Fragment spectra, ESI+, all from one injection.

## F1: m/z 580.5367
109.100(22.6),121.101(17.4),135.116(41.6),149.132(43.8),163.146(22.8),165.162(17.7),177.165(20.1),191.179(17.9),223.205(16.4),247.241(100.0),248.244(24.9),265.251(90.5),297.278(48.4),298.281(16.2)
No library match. No formula scored well. Fragments with one fitting formula: 149.132 C11H17+, 135.116 C10H15+, 121.101 C9H13+. RT = 13.1 min

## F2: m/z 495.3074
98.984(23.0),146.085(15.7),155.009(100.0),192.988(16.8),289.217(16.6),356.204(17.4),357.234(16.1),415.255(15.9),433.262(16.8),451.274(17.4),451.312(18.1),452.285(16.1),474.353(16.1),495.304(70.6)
Ion formula probably C24H48O8P+. RT = 10.1 min

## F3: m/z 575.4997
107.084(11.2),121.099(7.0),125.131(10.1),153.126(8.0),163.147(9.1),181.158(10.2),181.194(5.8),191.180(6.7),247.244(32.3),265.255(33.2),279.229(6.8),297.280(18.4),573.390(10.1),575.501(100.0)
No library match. No formula scored well. Fragments with one fitting formula: 163.147 C12H19+. RT = 12.9 min

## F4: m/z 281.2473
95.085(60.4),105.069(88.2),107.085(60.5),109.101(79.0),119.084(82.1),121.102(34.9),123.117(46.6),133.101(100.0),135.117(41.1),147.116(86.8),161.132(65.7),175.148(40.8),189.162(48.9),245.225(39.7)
The ion is C18H33O2+. Class: Fatty Acyls. This scan alone may not settle the call. RT = 9.6 min.
Annotated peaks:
m/z 245.225 C18H29+ (loss of 2 H2O)
m/z 147.116 C11H15+
m/z 135.117 C10H15+
m/z 133.101 C10H13+
m/z 123.117 C9H15+
m/z 109.101 C8H13+
m/z 107.085 C8H11+
m/z 105.069 C8H9+
m/z 95.085 C7H11+

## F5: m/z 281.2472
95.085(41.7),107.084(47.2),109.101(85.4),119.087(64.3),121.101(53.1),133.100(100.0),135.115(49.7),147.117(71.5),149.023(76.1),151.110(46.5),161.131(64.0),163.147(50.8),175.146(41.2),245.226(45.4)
Likely formula C18H32O2 ([M+H]+, ion C18H33O2+). RT = 11.8 min

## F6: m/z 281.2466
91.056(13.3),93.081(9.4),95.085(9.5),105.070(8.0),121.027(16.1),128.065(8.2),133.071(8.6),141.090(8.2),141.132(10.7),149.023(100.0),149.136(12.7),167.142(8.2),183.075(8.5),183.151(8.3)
Ion formula probably C18H33O2+. Some main peaks are unassigned, so the spectrum may be mixed. RT = 10.6 min

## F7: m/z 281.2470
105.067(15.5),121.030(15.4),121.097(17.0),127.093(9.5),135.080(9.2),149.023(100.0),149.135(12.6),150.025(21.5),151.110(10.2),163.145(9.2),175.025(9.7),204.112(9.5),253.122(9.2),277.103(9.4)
Ion formula probably C18H33O2+. This scan alone may not settle the call. Some main peaks are unassigned, so the spectrum may be mixed. RT = 10.5 min

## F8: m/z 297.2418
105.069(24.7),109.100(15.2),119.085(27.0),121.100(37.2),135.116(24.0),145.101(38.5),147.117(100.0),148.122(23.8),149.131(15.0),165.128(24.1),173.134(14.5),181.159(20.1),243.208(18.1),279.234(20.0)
The ion is C18H33O3+. This scan alone may not settle the call. RT = 10.0 min

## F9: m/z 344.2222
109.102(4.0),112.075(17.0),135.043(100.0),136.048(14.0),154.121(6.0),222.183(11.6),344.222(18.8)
Likely formula C21H29NO3 ([M+H]+, ion C21H30NO3+). This scan alone may not settle the call. RT = 9.8 min.
Annotated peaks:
m/z 344.222 C21H30NO3+ (precursor)
m/z 135.043 C8H7O2+
m/z 112.075 C6H10NO+
m/z 109.102 C8H13+

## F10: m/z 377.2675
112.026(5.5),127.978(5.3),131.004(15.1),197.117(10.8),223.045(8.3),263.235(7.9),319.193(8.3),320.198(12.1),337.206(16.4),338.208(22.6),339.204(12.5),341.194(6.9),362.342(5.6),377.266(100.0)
Ion formula probably C21H38NaO4+. Another ion of the same compound would help confirm this. RT = 11.0 min

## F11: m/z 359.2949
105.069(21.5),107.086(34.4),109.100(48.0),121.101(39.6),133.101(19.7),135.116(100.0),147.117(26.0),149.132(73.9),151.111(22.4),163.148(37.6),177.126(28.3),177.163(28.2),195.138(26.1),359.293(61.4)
[M+H-H2O]+ of C24H40O3; best candidate, uncertain: Lithocholic acid, CC(CCC(=O)O)C1CCC2C3CCC4CC(O)CCC4(C)C3CCC12C. RT = 9.9 min.
Ranked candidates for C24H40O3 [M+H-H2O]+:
Lithocholic acid, CC(CCC(=O)O)C1CCC2C3CCC4CC(O)CCC4(C)C3CCC12C 58%
CC(CCC(=O)O)C1CCC2C3CCC4CCCC(O)C4(C)C3CCC12C 4%
7alpha-Hydroxy-5beta-cholan-24-oic Acid, CC(CCC(=O)O)C1CCC2C3C(O)CC4CCCCC4(C)C3CCC12C 3%
other 35%
Annotated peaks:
m/z 359.293 C24H39O2+ (precursor)
m/z 195.138 C12H19O2+
m/z 177.163 C13H21+
m/z 177.126 C12H17O+
m/z 163.148 C12H19+
m/z 151.111 C10H15O+
m/z 149.132 C11H17+
m/z 147.117 C11H15+
m/z 135.116 C10H15+
m/z 133.101 C10H13+
m/z 121.101 C9H13+
m/z 109.100 C8H13+
m/z 107.086 C8H11+
m/z 105.069 C8H9+

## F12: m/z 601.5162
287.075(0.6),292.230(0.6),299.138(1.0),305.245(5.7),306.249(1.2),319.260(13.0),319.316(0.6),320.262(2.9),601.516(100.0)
Ion formula probably C37H70NaO4+. RT = 13.2 min.
Annotated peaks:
m/z 601.516 C37H70NaO4+ (precursor)
m/z 319.260 C19H36NaO2+
m/z 305.245 C18H34NaO2+

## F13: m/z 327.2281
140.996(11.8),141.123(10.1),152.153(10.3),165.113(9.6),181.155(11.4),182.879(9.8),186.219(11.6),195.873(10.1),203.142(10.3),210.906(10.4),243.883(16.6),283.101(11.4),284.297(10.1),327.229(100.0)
Ion formula probably C20H32NaO2+. This scan alone may not settle the call. RT = 12.6 min

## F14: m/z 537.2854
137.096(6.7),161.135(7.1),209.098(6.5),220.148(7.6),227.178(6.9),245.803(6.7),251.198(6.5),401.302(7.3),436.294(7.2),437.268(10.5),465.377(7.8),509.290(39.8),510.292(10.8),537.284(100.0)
Ion formula probably C33H37N4O3+. RT = 11.6 min

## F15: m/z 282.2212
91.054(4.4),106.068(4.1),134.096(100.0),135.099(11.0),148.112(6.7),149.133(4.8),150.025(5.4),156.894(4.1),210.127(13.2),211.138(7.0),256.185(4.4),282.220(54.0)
Likely formula C20H27N ([M+H]+, ion C20H28N+). RT = 12.2 min.
Annotated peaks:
m/z 282.220 C20H28N+ (precursor)
m/z 210.127 C15H16N+ (loss of C5H12)
m/z 149.133 C11H17+
m/z 148.112 C10H14N+
m/z 134.096 C9H12N+
m/z 91.054 C7H7+

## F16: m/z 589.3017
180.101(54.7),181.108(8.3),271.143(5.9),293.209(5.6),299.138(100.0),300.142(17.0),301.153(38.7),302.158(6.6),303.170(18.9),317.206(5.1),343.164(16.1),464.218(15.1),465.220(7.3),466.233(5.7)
[M+H]+ of C33H40N4O6; a weak lead is C=CC1=C(C)C(Cc2[nH]c(Cc3[nH]c(C=C4NC(=O)C(C)=C4CC)c(C)c3CCC(=O)O)c(CCC(=O)O)c2C)NC1=O or something close to it. Class: Tetrapyrroles and derivatives. RT = 9.5 min.
Annotated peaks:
m/z 466.233 C26H32N3O5+
m/z 343.164 C19H23N2O4+
m/z 317.206 C15H29N2O5+
m/z 303.170 C17H23N2O3+
m/z 301.153 C17H21N2O3+
m/z 299.138 C17H19N2O3+
m/z 293.209 C18H29O3+
m/z 271.143 C16H19N2O2+
m/z 181.108 C8H13N4O+
m/z 180.101 C10H14NO2+

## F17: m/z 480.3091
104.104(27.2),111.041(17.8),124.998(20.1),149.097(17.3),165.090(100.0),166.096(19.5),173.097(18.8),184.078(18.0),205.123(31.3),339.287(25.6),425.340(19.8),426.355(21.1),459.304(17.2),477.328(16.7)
Ion formula probably C23H47NO7P+. This scan alone may not settle the call. RT = 9.3 min

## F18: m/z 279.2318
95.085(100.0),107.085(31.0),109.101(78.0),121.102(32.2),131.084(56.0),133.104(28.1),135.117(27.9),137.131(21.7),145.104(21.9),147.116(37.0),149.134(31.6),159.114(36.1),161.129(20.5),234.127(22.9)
The ion is C18H31O2+. This scan alone may not settle the call. RT = 9.3 min

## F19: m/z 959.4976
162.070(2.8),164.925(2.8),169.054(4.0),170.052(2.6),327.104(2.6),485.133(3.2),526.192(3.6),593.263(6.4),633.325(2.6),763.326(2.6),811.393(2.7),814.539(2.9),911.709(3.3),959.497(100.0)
The ion is C49H76NaO17+. Another ion of the same compound would help confirm this. RT = 9.4 min

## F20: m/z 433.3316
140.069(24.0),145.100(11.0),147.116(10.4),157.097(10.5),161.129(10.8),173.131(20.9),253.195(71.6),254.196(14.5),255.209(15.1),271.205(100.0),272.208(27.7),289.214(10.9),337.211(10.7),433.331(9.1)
The ion is C27H45O4+. This scan alone may not settle the call. Some main peaks are unassigned, so the spectrum may be mixed. RT = 9.8 min

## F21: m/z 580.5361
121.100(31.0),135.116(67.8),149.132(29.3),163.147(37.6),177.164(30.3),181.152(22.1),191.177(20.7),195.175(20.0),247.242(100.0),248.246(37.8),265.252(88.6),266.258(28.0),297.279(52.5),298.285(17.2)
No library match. No formula scored well. Fragments with one fitting formula: 163.147 C12H19+, 149.132 C11H17+, 135.116 C10H15+, 121.100 C9H13+. RT = 12.7 min

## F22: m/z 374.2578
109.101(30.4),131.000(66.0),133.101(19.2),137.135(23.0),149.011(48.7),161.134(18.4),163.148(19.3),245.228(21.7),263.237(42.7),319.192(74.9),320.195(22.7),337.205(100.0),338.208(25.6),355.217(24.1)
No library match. No formula scored well. Fragments with one fitting formula: 163.148 C12H19+, 133.101 C10H13+, 109.101 C8H13+. RT = 11.0 min

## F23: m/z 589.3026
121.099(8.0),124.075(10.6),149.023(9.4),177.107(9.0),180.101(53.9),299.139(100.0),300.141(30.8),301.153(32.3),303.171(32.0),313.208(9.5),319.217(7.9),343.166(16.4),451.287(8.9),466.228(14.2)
Likely formula C33H40N4O6 ([M+H]+, ion C33H41N4O6+). Class: Tetrapyrroles and derivatives. This scan alone may not settle the call. RT = 10.1 min.
Annotated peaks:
m/z 343.166 C19H23N2O4+
m/z 319.217 C22H27N2+
m/z 313.208 C11H29N4O6+
m/z 303.171 C17H23N2O3+
m/z 301.153 C17H21N2O3+
m/z 299.139 C17H19N2O3+
m/z 180.101 C10H14NO2+
m/z 149.023 C8H5O3+
m/z 124.075 C7H10NO+

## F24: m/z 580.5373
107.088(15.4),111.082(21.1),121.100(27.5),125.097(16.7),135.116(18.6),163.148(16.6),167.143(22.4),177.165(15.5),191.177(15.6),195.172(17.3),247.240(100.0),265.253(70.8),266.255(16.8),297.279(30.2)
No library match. No formula scored well. Fragments with one fitting formula: 167.143 C11H19O+, 163.148 C12H19+, 135.116 C10H15+. RT = 12.7 min

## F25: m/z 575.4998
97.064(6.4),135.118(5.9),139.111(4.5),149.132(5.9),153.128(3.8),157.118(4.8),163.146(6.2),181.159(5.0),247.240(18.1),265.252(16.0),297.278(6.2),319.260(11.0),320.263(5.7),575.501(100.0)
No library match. No formula scored well. Fragments with one fitting formula: 149.132 C11H17+, 97.064 C6H9O+. RT = 13.2 min

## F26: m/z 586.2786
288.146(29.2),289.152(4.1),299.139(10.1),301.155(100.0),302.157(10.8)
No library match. Candidate ion formulas, none certain: C27H44N3O9S+, score 0.12. RT = 13.2 min

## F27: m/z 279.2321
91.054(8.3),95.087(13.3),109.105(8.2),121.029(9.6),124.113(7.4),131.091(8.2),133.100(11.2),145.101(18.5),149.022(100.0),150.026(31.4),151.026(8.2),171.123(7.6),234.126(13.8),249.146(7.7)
The ion is C18H31O2+. This scan alone may not settle the call. Some main peaks are unassigned, so the spectrum may be mixed. RT = 11.1 min

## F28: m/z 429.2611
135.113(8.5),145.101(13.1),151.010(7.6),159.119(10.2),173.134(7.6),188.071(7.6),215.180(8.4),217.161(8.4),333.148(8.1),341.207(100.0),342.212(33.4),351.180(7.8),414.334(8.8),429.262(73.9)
Ion formula probably C24H38NaO5+. RT = 9.4 min.
Annotated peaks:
m/z 429.262 C24H38NaO5+ (precursor)
m/z 341.207 C20H30NaO3+ (loss of C4H8O2)
m/z 145.101 C11H13+

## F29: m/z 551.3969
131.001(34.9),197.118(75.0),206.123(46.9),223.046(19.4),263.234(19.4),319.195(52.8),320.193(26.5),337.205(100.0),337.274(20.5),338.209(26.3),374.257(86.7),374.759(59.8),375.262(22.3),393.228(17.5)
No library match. No formula scored well. RT = 11.0 min

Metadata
Organisms in the study include: Homo sapiens, Rattus norvegicus
Mass spectrometer: maXis
Preparation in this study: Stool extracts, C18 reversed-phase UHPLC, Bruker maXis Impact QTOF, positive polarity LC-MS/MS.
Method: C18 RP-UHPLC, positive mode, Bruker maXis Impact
Material: stool
Title: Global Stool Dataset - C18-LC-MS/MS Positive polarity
